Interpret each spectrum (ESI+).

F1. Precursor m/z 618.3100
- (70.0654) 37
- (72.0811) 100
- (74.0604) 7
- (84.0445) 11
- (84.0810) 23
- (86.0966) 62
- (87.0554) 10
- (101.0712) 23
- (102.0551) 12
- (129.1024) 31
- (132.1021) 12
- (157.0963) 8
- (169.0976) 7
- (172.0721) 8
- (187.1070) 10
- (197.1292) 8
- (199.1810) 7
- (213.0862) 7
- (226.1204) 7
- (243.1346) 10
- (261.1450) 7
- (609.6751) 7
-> Best ion formula, uncertain: C25H44N7O11+. Estimated probability 0.60. Elutes at 115 s.
Annotated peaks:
- 199.1810 = C11H23N2O+
- 197.1292 = C10H17N2O2+
- 187.1070 = C8H15N2O3+
- 172.0721 = C6H10N3O3+
- 169.0976 = C8H13N2O2+
- 132.1021 = C6H14NO2+
- 102.0551 = C4H8NO2+
- 101.0712 = C4H9N2O+
- 87.0554 = C3H7N2O+
- 86.0966 = C5H12N+
- 84.0810 = C5H10N+
- 84.0445 = C4H6NO+
- 74.0604 = C3H8NO+
- 72.0811 = C4H10N+
- 70.0654 = C4H8N+

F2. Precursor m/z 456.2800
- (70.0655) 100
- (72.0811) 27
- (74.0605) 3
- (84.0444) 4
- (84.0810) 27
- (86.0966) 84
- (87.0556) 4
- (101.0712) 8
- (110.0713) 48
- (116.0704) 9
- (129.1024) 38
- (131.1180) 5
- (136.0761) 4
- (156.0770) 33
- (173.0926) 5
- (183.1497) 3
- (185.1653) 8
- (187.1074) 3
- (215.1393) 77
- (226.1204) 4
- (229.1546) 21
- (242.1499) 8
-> Best ion formula, uncertain: C21H38N5O6+. Estimated probability 0.67. Elutes at 115 s.
Annotated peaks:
- 242.1499 = C11H20N3O3+
- 229.1546 = C11H21N2O3+
- 215.1393 = C10H19N2O3+
- 185.1653 = C10H21N2O+
- 173.0926 = C7H13N2O3+
- 156.0770 = C6H10N3O2+
- 131.1180 = C6H15N2O+
- 116.0704 = C5H10NO2+
- 110.0713 = C5H8N3+
- 101.0712 = C4H9N2O+
- 86.0966 = C5H12N+
- 84.0810 = C5H10N+
- 84.0444 = C4H6NO+
- 72.0811 = C4H10N+
- 70.0655 = C4H8N+

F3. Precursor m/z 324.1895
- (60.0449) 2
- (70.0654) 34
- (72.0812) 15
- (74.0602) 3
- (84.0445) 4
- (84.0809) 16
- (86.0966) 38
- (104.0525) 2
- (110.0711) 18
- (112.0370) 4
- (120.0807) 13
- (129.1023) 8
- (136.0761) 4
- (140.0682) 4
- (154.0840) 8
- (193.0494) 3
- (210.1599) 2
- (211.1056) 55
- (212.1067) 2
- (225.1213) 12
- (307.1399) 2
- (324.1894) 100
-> Likely formula C14H27N3O4 ([M+Na]+, ion C14H27N3NaO4+). Estimated probability 0.80. Elutes at 115 s.
Annotated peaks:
- 324.1894 = C14H27N3NaO4+ precursor
- 225.1213 = C9H18N2NaO3+ (loss of C5H9NO)
- 211.1056 = C8H16N2NaO3+
- 210.1599 = C11H20N3O+
- 154.0840 = C6H13NNaO2+
- 140.0682 = C5H11NNaO2+
- 136.0761 = C8H10NO+
- 120.0807 = C8H10N+
- 112.0370 = C3H7NNaO2+
- 110.0711 = C5H8N3+
- 86.0966 = C5H12N+
- 84.0809 = C5H10N+
- 84.0445 = C4H6NO+
- 74.0602 = C3H8NO+
- 72.0812 = C4H10N+
- 70.0654 = C4H8N+
- 60.0449 = C2H6NO+

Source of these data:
Source: Mus musculus
Acquired on: Q Exactive
Run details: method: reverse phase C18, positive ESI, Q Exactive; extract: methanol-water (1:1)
Data set: ABX 3D Mouse Plates 1-16
